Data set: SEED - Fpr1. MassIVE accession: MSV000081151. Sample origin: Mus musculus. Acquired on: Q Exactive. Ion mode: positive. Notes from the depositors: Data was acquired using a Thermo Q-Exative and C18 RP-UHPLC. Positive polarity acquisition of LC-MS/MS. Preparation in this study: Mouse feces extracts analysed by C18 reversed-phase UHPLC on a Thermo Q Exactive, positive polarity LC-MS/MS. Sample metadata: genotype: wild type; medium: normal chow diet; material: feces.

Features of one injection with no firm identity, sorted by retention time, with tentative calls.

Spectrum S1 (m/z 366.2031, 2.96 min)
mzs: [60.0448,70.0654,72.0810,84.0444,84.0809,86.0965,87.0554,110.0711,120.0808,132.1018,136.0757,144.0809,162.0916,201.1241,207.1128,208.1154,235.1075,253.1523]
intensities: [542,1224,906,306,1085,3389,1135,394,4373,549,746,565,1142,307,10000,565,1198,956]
ann: ["C2H6NO+","C4H8N+","C4H10N+",null,"C5H10N+","C5H12N+","C3H7N2O+",null,"C8H10N+","C6H14NO2+","C8H10NO+","C10H10N+","C10H12NO+",null,"C11H15N2O2+",null,"C12H15N2O3+",null]
Call: Likely formula C18H27N3O5 ([M+H]+, ion C18H28N3O5+). Estimated probability 0.97.
Ranked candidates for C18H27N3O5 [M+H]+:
Ser-Phe-Leu, CC(C)CC(NC(=O)C(Cc1ccccc1)NC(=O)C(N)CO)C(=O)O (0.20)
Ser-Phe-Ile, CCC(C)C(NC(=O)C(Cc1ccccc1)NC(=O)C(N)CO)C(=O)O (0.14)
none of these (0.66)

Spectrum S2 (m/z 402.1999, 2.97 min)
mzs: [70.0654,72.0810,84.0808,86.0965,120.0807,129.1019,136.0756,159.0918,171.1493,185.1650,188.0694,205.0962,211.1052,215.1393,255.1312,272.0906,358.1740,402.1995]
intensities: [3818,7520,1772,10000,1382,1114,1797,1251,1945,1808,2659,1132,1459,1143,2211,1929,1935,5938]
ann: ["C4H8N+","C4H10N+","C5H10N+","C5H12N+","C8H10N+","C6H13N2O+","C8H10NO+","C10H11N2+","C9H19N2O+","C10H21N2O+",null,"C11H13N2O2+","C8H16N2NaO3+","C10H19N2O3+","C10H20N2NaO4+","C13H15NNaO4+",null,"C19H29N3NaO5+ precursor"]
Call: Ion formula probably C19H29N3NaO5+. Another ion of the same compound would help confirm this. Estimated probability 0.58.

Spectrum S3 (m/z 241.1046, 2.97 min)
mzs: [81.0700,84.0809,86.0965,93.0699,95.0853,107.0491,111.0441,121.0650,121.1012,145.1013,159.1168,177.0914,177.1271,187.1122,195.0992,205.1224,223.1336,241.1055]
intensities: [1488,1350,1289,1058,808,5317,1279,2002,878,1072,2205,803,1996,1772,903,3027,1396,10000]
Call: Mass differences fit CH2O2 to 195.0992. Low-mass fragments fit 95.0853 C7H11+, 86.0965 C5H12N+, 84.0809 C5H10N+, 81.0700 C6H9+. No formula scored well. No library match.

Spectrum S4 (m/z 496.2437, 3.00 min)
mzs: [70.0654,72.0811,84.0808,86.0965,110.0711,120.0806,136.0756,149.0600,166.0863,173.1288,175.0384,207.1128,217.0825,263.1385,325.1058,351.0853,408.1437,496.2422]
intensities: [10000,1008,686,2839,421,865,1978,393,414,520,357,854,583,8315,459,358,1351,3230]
ann: ["C4H8N+","C4H10N+","C5H10N+","C5H12N+","C5H8N3+","C8H10N+","C8H10NO+",null,"C9H12NO2+","C8H17N2O2+",null,"C11H15N2O2+","C8H13N2O5+","C14H19N2O3+","C19H17O5+",null,"C23H22NO6+ (loss of C4H12N2)","C27H34N3O6+ precursor"]
Call: Likely formula C27H33N3O6 ([M+H]+, ion C27H34N3O6+). A better scan would help confirm this. Estimated probability 0.91.
Ranked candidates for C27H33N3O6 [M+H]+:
COc1ccc2cc1Oc1cc(cc(OC)c1O)C=CC(=O)NCCCCNCCCNC(=O)C=C2 (0.06)
COc1cc2ccc1Oc1cc(cc(OC)c1O)C=CC(=O)NCCCCNCCCNC(=O)C=C2 (in silico) (0.04)
COc1c2ccc(c1OC)Oc1cc(ccc1O)C=CC(=O)NCCCNCCCCNC(=O)C=C2 (0.03)
none of these (0.87)

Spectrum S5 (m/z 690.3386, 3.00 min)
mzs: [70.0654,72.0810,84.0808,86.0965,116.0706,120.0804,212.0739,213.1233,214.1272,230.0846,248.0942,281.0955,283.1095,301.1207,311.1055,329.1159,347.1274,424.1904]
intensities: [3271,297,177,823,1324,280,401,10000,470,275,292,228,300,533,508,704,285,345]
ann: ["C4H8N+",null,null,"C5H12N+","C5H10NO2+",null,"C10H14NO2S+","C10H17N2O3+",null,null,null,null,null,null,null,null,null,null]
Call: Likely formula C30H51N5O11S ([M+H]+, ion C30H52N5O11S+). Estimated probability 0.89.
Ranked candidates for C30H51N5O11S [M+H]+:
CSCCC(NCC(=O)C(O)C(O)C(O)CO)C(=O)NC(C)C(=O)NC(CC(C)C)C(=O)N1CCCC1C(=O)N1CCCC1C(=O)O (in silico) (0.20)
none of these (0.80)

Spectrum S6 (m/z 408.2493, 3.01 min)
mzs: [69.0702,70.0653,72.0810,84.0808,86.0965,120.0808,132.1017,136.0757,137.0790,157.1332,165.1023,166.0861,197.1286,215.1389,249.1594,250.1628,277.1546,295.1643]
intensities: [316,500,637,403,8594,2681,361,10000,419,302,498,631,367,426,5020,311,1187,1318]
ann: [null,"C4H8N+","C4H10N+","C5H10N+","C5H12N+","C8H10N+",null,"C8H10NO+",null,null,"C9H13N2O+","C9H12NO2+",null,"C10H19N2O3+","C14H21N2O2+",null,"C15H21N2O3+","C15H23N2O4+"]
Call: Tentatively Tyr-Leu-Ile, CCC(C)C(NC(=O)C(CC(C)C)NC(=O)C(N)Cc1ccc(O)cc1)C(=O)O or a related isomer (C21H33N3O5, [M+H]+). Estimated probability 0.52.

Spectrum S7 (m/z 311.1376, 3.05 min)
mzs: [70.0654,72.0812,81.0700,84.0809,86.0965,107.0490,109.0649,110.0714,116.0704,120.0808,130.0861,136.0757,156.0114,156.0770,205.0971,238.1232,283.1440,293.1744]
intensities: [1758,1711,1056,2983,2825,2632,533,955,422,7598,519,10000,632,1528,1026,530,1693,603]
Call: Mass differences fit CO to 283.1440. Low-mass fragments fit 136.0757 C8H10NO+, 120.0808 C8H10N+, 109.0649 C7H9O+, 86.0965 C5H12N+, 84.0809 C5H10N+, 81.0700 C6H9+, 72.0812 C4H10N+, 70.0654 C4H8N+. Formula candidates: C10H23N4O5S+, score 0.18; C18H19N2O3+, score 0.09. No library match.

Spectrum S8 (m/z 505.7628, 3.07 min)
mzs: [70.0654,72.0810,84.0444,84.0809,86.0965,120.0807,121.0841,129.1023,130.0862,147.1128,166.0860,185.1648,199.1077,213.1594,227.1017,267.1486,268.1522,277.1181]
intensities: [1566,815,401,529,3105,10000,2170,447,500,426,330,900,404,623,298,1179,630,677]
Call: Low-mass fragments fit 130.0862 C6H12NO2+, 120.0807 C8H10N+, 86.0965 C5H12N+, 84.0809 C5H10N+, 72.0810 C4H10N+, 70.0654 C4H8N+. No formula scored well. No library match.
